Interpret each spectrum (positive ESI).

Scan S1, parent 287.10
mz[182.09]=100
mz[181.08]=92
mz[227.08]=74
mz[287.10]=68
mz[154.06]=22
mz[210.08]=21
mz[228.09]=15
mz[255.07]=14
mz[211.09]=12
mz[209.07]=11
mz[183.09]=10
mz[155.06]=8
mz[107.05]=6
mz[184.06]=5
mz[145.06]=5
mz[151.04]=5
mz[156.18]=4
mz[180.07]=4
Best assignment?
Ion formula probably C15H15N2O4+. (p = 0.62). Observed at 2.4 min.

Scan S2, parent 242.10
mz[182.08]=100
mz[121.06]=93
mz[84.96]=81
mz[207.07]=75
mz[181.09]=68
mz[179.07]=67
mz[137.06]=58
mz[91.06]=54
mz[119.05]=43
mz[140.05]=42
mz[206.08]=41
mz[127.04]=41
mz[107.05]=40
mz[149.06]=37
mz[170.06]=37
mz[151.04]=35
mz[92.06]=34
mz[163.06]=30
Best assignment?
Main product ions: 182.08 C9H12NO3+, 181.09 C10H13O3+, 179.07 C10H11O3+. Ion formula probably C11H16NO5+. (p = 0.80). Observed at 1.7 min.

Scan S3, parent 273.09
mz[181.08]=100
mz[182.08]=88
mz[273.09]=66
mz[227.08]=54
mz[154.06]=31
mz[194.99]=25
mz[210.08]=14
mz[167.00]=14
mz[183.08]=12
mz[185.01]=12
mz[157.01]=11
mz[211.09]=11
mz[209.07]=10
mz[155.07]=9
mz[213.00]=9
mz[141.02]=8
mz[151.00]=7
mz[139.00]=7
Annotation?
Assigned ions: 227.08 C13H11N2O2+, 211.09 C13H11N2O+, 181.08 C12H9N2+, 154.06 C11H8N+. Ion formula probably C14H13N2O4+. (p = 0.59). Observed at 2.3 min.
Structure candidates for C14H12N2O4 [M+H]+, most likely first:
  Nc1ccc(-c2ccc(N)c(C(=O)O)c2)cc1C(=O)O 14%
  not listed 86%

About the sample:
Mass spectrometer: Maxis II HD Bruker q-TOF
Preparation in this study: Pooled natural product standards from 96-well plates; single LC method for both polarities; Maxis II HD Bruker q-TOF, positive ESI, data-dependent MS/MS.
Run type: standard
Project: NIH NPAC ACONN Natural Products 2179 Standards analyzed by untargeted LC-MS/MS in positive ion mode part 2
